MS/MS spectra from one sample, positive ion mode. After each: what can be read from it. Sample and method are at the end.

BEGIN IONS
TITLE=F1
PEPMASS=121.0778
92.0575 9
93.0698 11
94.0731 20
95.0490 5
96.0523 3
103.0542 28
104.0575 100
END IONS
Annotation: Fragments with one fitting formula: 93.0698 C7H9+. Retention time: 1.6 min.

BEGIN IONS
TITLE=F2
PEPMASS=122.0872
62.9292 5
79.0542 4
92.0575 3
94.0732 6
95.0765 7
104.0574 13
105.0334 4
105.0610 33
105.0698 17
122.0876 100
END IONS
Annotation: Neutral losses: NH3 to 105.0610, HCN to 95.0765. Retention time: 1.7 min.

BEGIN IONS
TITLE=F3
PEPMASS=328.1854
70.0651 77 C4H8N+
86.0599 59 C4H8NO+
120.0807 63 C8H10N+
132.0807 52 C9H10N+
166.0862 23 C9H12NO2+
231.1335 48 C10H19N2O4+ (loss of C5H7NO)
264.1225 32 C14H18NO4+ (loss of CH8N2O)
292.1175 42
310.1281 100
328.1859 43 C15H26N3O5+ precursor
END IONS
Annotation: C15H26N3O5+; most likely C15H25N3O5 as [M+H]+. No structure assigned. Estimated probability 0.93. Retention time: 1.6 min.
Structure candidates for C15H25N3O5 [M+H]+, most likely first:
  CC(C)C(NC(=O)C1CC(O)CN1C(=O)C1CCCN1)C(=O)O (in silico) (0.15)
  other (0.85)

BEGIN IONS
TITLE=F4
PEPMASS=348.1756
71.0127 10 C3H3O2+
73.0283 21 C3H5O2+
83.0602 7 C4H7N2+
85.0282 25 C4H5O2+
113.0231 11 C5H5O3+
126.0786 25
128.0453 58 C4H6N3O2+
131.0337 8 C5H7O4+
141.0180 11 C6H5O4+
172.0714 100 C6H10N3O3+
END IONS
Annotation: C14H26N3O7+; most likely C14H25N3O7 as [M+H]+. No structure assigned. A better scan would help confirm this. Estimated probability 0.77. Retention time: 1.8 min.
Structure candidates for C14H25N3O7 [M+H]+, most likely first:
  Thr-Glu-Val, CC(C)C(NC(=O)C(CCC(=O)O)NC(=O)C(N)C(C)O)C(=O)O (0.28)
  other (0.72)

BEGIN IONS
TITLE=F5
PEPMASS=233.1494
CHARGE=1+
56.0496 17 C3H6N+
58.0653 4
72.0807 13 C4H10N+
74.0599 100 C3H8NO+
86.0963 30 C5H12N+
132.1018 23 C6H14NO2+
134.0810 8 C5H12NO3+ (loss of C5H9NO)
187.1438 18 C9H19N2O2+ (loss of CH2O2)
215.1386 7 C10H19N2O3+ (loss of H2O)
233.1491 20 C10H21N2O4+ precursor
END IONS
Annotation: C10H21N2O4+; most likely C10H20N2O4 as [M+H]+. No structure assigned. Class: Carboxylic acids and derivatives. Estimated probability 0.98. Retention time: 1.9 min.
Structure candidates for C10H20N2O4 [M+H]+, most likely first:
  Threonylleucine, CC(C)CC(NC(=O)C(N)C(C)O)C(=O)O (0.30)
  Thr-Ile, CCC(C)C(NC(=O)C(N)C(C)O)C(=O)O (0.10)
  other (0.60)

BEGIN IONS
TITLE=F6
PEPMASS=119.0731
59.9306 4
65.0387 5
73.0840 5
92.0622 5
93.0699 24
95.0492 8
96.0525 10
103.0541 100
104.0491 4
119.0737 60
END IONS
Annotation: Fragments with one fitting formula: 103.0541 C8H7+, 65.0387 C5H5+. Retention time: 1.6 min.

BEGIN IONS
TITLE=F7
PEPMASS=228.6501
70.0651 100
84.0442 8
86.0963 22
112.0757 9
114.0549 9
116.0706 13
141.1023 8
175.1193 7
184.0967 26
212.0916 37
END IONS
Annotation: Unassigned. Retention time: 1.7 min.

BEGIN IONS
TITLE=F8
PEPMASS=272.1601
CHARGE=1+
70.0651 100 C4H8N+
72.0807 7 C4H10N+
127.0865 50 C6H11N2O+
155.0813 37 C7H11N2O2+
197.0914 3
215.1386 11 C10H19N2O3+ (loss of C2H3NO)
272.1599 13 C12H22N3O4+ precursor
END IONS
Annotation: Tentatively Gly-Pro-Val, CC(C)C(NC(=O)C1CCCN1C(=O)CN)C(=O)O or a related isomer (C12H21N3O4, [M+H]+). Class: Polypeptides. Estimated probability 0.68. Retention time: 1.9 min.
Structure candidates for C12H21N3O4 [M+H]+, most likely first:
  Gly-Pro-Val, CC(C)C(NC(=O)C1CCCN1C(=O)CN)C(=O)O (0.68)
  other (0.32)

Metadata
Source: Mus musculus
MS platform: Q Exactive
Preparation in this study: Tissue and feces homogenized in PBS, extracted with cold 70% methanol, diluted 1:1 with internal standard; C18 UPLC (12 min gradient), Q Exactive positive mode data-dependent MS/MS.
Extract: 70% methanol
Material: cecum
Data set: BAAT knockout mouse metabolome
Repository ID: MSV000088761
